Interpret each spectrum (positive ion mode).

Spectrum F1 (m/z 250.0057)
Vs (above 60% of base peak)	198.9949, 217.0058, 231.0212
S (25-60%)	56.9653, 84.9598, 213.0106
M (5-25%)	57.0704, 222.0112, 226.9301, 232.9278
Losses from the precursor: CO to 222.0112. Formula: undetermined. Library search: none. tR 0.4 min.

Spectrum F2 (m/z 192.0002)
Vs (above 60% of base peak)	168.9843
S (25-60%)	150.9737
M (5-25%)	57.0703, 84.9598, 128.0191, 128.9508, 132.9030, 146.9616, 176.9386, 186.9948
Formula: undetermined. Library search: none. tR 0.4 min.

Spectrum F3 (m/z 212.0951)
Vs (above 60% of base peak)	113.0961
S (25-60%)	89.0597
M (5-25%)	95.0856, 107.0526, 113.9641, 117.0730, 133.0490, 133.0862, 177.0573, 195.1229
Best ion formula, uncertain: C7H18NO4S+. (p = 0.81). tR 0.5 min.
Annotated peaks: m/z 89.0597 C4H9O2+ | m/z 95.0856 C7H11+ | m/z 107.0526 C4H11OS+ | m/z 113.0961 C7H13O+ (H5NO3S lost) | m/z 117.0730 C6H13S+ (CH5NO4 lost) | m/z 133.0490 C5H9O4+ (C2H9NS lost) | m/z 133.0862 C6H13O3+ (CH5NOS lost) | m/z 177.0573 C7H13O3S+ (H2O + NH3 lost)

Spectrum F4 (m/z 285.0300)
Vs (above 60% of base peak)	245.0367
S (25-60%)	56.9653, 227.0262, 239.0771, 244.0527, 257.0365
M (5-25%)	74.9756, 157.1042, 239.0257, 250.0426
Losses from the precursor: CO to 257.0365, CH2O2 to 239.0257. Formula: undetermined. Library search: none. tR 0.6 min.

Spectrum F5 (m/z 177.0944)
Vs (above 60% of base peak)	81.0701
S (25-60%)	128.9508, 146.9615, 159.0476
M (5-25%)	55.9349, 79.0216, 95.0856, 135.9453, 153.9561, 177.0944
Likely formula C8H16O2S ([M+H]+, ion C8H17O2S+). Some main peaks are unassigned, so the spectrum may be mixed. tR 0.6 min.

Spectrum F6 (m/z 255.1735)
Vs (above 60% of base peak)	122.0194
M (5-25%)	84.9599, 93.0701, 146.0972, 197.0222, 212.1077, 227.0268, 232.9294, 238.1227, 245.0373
By mass alone: 93.0701 C7H9+. Formula: undetermined. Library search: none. tR 0.6 min.

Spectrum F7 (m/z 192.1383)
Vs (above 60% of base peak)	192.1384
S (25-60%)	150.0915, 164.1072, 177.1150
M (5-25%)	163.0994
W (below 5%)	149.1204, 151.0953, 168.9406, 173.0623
Likely formula C12H17NO ([M+H]+, ion C12H18NO+). (p = 0.83). tR 0.6 min.
Annotated peaks: m/z 150.0915 C9H12NO+ (C3H6 lost) | m/z 163.0994 C10H13NO+• | m/z 164.1072 C10H14NO+ (C2H4 lost) | m/z 192.1384 C12H18NO+ precursor

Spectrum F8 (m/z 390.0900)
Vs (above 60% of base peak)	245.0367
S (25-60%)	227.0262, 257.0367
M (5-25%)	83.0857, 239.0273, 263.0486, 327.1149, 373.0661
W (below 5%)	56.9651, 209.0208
Candidate ion formulas, none certain: C21H16N3O3S+, score 0.59. If right, neutral C21H15N3O3S, [M+H]+. Assuming C21H16N3O3S+: main product ions: 373.0661 C21H13N2O3S+, 327.1149 C21H15N2O2+, 257.0367 C13H9N2O2S+, 245.0367 C12H9N2O2S+, 239.0273 C13H7N2OS+, 227.0262 C12H7N2OS+. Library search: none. tR 0.7 min.

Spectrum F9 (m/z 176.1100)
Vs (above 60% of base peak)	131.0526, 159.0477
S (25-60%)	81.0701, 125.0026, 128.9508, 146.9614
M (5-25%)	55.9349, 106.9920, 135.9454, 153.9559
Losses from the precursor: C2H7N to 131.0526. Formula: undetermined. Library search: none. tR 0.7 min.

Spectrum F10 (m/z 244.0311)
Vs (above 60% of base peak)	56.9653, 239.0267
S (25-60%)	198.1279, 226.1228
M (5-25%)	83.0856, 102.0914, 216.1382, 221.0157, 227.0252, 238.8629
Formula: undetermined. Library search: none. tR 0.8 min.

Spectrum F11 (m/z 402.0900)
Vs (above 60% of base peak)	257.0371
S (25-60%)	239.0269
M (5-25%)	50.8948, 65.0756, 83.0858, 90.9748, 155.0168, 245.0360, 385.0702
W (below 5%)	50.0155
By mass alone: 83.0858 C6H11+. Candidate ion formulas, none certain: C22H16N3O3S+, score 0.23; C21H18ClFNO4+, score 0.09. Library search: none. tR 0.8 min.

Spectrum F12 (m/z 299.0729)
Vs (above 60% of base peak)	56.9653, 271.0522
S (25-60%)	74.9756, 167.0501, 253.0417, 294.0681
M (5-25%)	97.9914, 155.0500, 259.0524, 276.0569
Probably not a sample metabolite as such: calcium adduct ion, CaC11H19N2O3S+. (p = 0.57). tR 1.4 min.

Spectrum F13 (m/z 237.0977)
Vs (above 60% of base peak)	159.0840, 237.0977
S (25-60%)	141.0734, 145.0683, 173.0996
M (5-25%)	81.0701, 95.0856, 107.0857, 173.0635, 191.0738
Best ion formula, uncertain: C10H21O2S2+. (p = 0.56). tR 1.5 min.
Annotated peaks: m/z 81.0701 C6H9+ | m/z 95.0856 C7H11+ | m/z 107.0857 C8H11+ | m/z 141.0734 C8H13S+ (C2H8O2S lost) | m/z 145.0683 C7H13OS+ (C3H8OS lost) | m/z 159.0840 C8H15OS+ (C2H6OS lost) | m/z 173.0635 C8H13O2S+ (C2H8S lost) | m/z 173.0996 C9H17OS+ (CH4OS lost) | m/z 237.0977 C10H21O2S2+ precursor

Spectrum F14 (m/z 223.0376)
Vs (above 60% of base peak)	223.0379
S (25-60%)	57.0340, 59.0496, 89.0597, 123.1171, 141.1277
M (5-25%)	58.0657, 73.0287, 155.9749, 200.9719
By mass alone: 89.0597 C4H9O2+, 73.0287 C3H5O2+, 59.0496 C3H7O+, 58.0657 C3H8N+, 57.0340 C3H5O+. Formula: undetermined. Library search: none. tR 1.6 min.

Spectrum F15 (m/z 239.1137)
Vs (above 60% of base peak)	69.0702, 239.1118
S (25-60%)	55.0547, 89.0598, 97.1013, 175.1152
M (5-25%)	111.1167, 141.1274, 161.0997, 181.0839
By mass alone: 97.1013 C7H13+, 89.0598 C4H9O2+, 69.0702 C5H9+, 55.0547 C4H7+. Formula: undetermined. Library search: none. tR 1.8 min.

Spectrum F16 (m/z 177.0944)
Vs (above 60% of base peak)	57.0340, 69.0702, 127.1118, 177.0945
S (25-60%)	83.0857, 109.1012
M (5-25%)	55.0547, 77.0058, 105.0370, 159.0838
Likely formula C8H16O2S ([M+H]+, ion C8H17O2S+). (p = 0.83). tR 2.0 min.
Annotated peaks: m/z 55.0547 C4H7+ | m/z 57.0340 C3H5O+ | m/z 69.0702 C5H9+ | m/z 77.0058 C2H5OS+ | m/z 83.0857 C6H11+ (C2H6O2S lost) | m/z 105.0370 C4H9OS+ (C4H8O lost) | m/z 109.1012 C8H13+ (H4O2S lost) | m/z 127.1118 C8H15O+ (H2OS lost) | m/z 159.0838 C8H15OS+ (H2O lost) | m/z 177.0945 C8H17O2S+ precursor

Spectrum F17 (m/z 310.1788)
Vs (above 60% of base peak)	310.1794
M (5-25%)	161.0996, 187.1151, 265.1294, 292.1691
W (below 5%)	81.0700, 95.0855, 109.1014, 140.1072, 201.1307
Losses from the precursor: H2O to 292.1691. By mass alone: 109.1014 C8H13+, 95.0855 C7H11+, 81.0700 C6H9+. Formula: undetermined. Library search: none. tR 2.0 min.

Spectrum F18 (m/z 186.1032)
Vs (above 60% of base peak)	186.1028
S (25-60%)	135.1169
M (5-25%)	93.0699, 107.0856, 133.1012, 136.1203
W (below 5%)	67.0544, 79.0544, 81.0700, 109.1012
By mass alone: 135.1169 C10H15+, 133.1012 C10H13+, 109.1012 C8H13+, 107.0856 C8H11+, 93.0699 C7H9+, 81.0700 C6H9+, 79.0544 C6H7+, 67.0544 C5H7+. Formula: undetermined. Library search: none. tR 2.4 min.

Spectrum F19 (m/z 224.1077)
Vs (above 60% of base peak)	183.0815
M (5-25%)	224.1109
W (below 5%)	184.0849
Candidate ion formulas, none certain: C15H14NO+, score 0.96. If right, neutral C15H13NO, [M+H]+. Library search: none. tR 2.4 min.

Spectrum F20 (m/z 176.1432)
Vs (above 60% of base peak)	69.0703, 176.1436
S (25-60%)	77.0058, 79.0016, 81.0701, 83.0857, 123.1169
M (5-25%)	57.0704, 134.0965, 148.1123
Best ion formula, uncertain: C12H18N+. (p = 0.81). tR 2.4 min.
Annotated peaks: m/z 57.0704 C4H9+ | m/z 69.0703 C5H9+ | m/z 81.0701 C6H9+ (C6H9N lost) | m/z 83.0857 C6H11+ (C6H7N lost) | m/z 123.1169 C9H15+ (C3H3N lost) | m/z 134.0965 C9H12N+ (C3H6 lost) | m/z 148.1123 C10H14N+ (C2H4 lost) | m/z 176.1436 C12H18N+ precursor

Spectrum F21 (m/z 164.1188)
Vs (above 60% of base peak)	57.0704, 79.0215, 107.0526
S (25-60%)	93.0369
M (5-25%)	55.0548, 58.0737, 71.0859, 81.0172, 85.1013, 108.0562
Likely formula C8H18OS ([M+H]+, ion C8H19OS+). What was isolated is the M+1 isotope of that ion. (p = 0.91). tR 2.5 min.

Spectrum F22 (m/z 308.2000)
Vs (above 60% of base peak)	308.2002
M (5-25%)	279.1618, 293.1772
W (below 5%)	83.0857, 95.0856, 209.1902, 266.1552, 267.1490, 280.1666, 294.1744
Best ion formula, uncertain: C21H26NO+. This scan alone may not settle the call. (p = 0.67). tR 2.7 min.
Annotated peaks: m/z 83.0857 C6H11+ | m/z 95.0856 C7H11+ | m/z 266.1552 C18H20NO+ (C3H6 lost) | m/z 279.1618 C19H21NO+• | m/z 293.1772 C20H23NO+• | m/z 308.2002 C21H26NO+ precursor

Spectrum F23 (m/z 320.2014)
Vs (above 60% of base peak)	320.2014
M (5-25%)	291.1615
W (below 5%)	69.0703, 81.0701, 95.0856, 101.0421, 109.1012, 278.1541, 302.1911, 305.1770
Best ion formula, uncertain: C22H26NO+. This ion alone may not settle the call. (p = 0.86). tR 2.8 min.
Annotated peaks: m/z 69.0703 C5H9+ | m/z 81.0701 C6H9+ | m/z 95.0856 C7H11+ | m/z 109.1012 C8H13+ | m/z 278.1541 C19H20NO+ (C3H6 lost) | m/z 291.1615 C20H21NO+• | m/z 302.1911 C22H24N+ (H2O lost) | m/z 305.1770 C21H23NO+• | m/z 320.2014 C22H26NO+ precursor

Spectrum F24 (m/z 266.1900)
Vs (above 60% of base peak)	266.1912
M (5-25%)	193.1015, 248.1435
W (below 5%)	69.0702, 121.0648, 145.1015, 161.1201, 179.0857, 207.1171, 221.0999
Best ion formula, uncertain: C19H24N+. (p = 0.64). tR 2.9 min.
Annotated peaks: m/z 69.0702 C5H9+ | m/z 145.1015 C11H13+ | m/z 161.1201 C11H15N+• | m/z 179.0857 C14H11+ (C5H13N lost) | m/z 193.1015 C15H13+ (C4H11N lost) | m/z 207.1171 C16H15+ (C3H9N lost) | m/z 266.1912 C19H24N+ precursor

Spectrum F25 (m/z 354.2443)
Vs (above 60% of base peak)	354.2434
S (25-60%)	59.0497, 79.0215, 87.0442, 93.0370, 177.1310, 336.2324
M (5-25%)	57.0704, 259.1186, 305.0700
By mass alone: 87.0442 C4H7O2+, 59.0497 C3H7O+, 57.0704 C4H9+. Formula: undetermined. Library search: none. tR 2.9 min.

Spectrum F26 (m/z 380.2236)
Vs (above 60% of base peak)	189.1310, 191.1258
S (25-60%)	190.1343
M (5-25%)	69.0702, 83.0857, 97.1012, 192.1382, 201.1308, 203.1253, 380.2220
By mass alone: 97.1012 C7H13+, 83.0857 C6H11+, 69.0702 C5H9+. Formula: undetermined. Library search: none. tR 2.9 min.

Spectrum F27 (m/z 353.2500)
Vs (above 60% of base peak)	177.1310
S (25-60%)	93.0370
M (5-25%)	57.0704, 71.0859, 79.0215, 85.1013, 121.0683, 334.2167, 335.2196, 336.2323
The ion at 177.1310 would be the monomer if this is a proton-bound dimer. By mass alone: 85.1013 C6H13+, 71.0859 C5H11+, 57.0704 C4H9+. Candidate ion formulas, none certain: C21H37O2S+, score 0.41. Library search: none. tR 3.0 min.

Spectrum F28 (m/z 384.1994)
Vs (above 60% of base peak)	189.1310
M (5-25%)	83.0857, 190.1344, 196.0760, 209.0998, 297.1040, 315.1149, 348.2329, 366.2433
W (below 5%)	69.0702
By mass alone: 83.0857 C6H11+. Candidate ion formulas, none certain: C23H30NO2S+, score 0.15. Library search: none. tR 3.0 min.

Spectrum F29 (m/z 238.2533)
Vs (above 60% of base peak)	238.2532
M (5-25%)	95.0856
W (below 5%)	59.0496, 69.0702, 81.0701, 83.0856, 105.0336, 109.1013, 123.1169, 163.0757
Best ion formula, uncertain: C16H32N+. tR 3.1 min.

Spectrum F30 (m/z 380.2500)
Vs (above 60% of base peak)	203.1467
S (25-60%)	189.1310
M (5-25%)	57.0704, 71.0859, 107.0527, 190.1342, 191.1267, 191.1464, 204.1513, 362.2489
By mass alone: 71.0859 C5H11+, 57.0704 C4H9+. Formula: undetermined. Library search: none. tR 3.2 min.

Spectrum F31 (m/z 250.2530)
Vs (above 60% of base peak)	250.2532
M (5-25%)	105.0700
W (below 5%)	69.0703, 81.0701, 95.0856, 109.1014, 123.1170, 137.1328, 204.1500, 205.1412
Best ion formula, uncertain: C17H32N+. (p = 0.84). tR 3.2 min.
Annotated peaks: m/z 69.0703 C5H9+ | m/z 81.0701 C6H9+ | m/z 95.0856 C7H11+ | m/z 105.0700 C8H9+ | m/z 109.1014 C8H13+ | m/z 123.1170 C9H15+ | m/z 137.1328 C10H17+ | m/z 250.2532 C17H32N+ precursor

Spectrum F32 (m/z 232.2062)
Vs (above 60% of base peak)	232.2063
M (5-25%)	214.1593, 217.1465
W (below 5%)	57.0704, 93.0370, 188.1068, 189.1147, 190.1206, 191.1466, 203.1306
By mass alone: 57.0704 C4H9+. Formula: undetermined. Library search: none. tR 3.2 min.

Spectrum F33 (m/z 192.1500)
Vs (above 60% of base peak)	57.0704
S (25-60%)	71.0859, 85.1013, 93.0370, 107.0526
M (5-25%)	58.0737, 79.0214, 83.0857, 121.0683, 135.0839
Likely formula C10H22OS ([M+H]+, ion C10H23OS+). What was isolated is the M+1 isotope of that ion. (p = 0.91). tR 3.2 min.

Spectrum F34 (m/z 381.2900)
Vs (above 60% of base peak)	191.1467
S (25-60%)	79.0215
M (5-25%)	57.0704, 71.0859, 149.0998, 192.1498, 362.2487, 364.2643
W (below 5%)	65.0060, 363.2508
The ion at 191.1467 would be the monomer if this is a proton-bound dimer. By mass alone: 71.0859 C5H11+, 57.0704 C4H9+. Formula: undetermined. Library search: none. tR 3.4 min.

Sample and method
Source given for the study: environmental samples
Instrument: Q Exactive
Preparation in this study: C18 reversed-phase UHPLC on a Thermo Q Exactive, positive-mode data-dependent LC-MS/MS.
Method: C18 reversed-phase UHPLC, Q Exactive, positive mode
Dataset: EMP 500 Metabolomics
